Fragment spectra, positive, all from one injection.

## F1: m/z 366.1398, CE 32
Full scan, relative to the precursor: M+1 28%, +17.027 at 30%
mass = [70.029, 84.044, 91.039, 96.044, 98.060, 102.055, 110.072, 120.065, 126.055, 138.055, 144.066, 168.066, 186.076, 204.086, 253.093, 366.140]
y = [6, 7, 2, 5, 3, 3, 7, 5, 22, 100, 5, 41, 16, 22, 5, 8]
[M+H-H2O]+ of C14H25NO11; a weak lead is Gal.beta.1-4GlcNAc, CC(=O)NC1C(O)OC(CO)C(OC2OC(CO)C(O)C(O)C2O)C1O or something close to it. RT = 74 s.
Fragment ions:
- 70.029 C3H4NO+
- 84.044 C4H6NO+
- 96.044 C5H6NO+
- 120.065 C4H10NO3+
- 126.055 C6H8NO2+
- 138.055 C7H8NO2+
- 144.066 C6H10NO3+
- 168.066 C8H10NO3+
- 186.076 C8H12NO4+
- 204.086 C8H14NO5+
- 366.140 C14H24NO10+ precursor
Ranked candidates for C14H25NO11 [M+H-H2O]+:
- Gal.beta.1-4GlcNAc, CC(=O)NC1C(O)OC(CO)C(OC2OC(CO)C(O)C(O)C2O)C1O: 0.65
- Glycan Lacto-N-biose, CC(=O)NC1C(O)OC(CO)C(O)C1OC1OC(CO)C(O)C(O)C1O: 0.06
- other: 0.29

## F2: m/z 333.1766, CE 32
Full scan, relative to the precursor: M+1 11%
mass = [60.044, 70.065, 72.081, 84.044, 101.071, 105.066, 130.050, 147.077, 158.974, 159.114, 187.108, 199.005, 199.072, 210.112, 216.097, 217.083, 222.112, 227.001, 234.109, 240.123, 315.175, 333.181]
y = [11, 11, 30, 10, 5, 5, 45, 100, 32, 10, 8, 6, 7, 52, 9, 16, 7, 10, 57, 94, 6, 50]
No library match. Formula candidates: C13H25N4O6+, score 0.38. Small ions: 147.077 C5H11N2O3+, 130.050 C5H8NO3+, 105.066 C3H9N2O2+, 84.044 C4H6NO+, 72.081 C4H10N+, 70.065 C4H8N+, 60.044 C2H6NO+. RT = 73 s

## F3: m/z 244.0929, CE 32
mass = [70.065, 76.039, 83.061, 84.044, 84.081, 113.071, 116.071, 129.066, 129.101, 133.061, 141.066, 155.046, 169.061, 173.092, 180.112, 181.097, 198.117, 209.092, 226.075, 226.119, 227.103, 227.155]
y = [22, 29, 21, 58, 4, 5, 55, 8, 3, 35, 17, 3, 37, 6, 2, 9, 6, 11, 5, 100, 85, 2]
Best ion formula, uncertain: C9H14N3O5+. The spectrum may be mixed. RT = 73 s.
Fragment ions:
- 70.065 C4H8N+
- 76.039 C2H6NO2+
- 83.061 C4H7N2+
- 84.044 C4H6NO+
- 113.071 C5H9N2O+
- 116.071 C5H10NO2+
- 129.066 C5H9N2O2+
- 133.061 C4H9N2O3+
- 141.066 C6H9N2O2+
- 169.061 C7H9N2O3+ (loss of C2H5NO2)
- 173.092 C7H13N2O3+ (loss of C2HNO2)

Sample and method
Organism or sample type: Homo sapiens
Instrument: Thermo Q Exactive HF-X Orbitrap
This injection: material: seminal plasma; clinical group: low semen quality; birth outcome: Live birth; seminal quality: LSQ
Title: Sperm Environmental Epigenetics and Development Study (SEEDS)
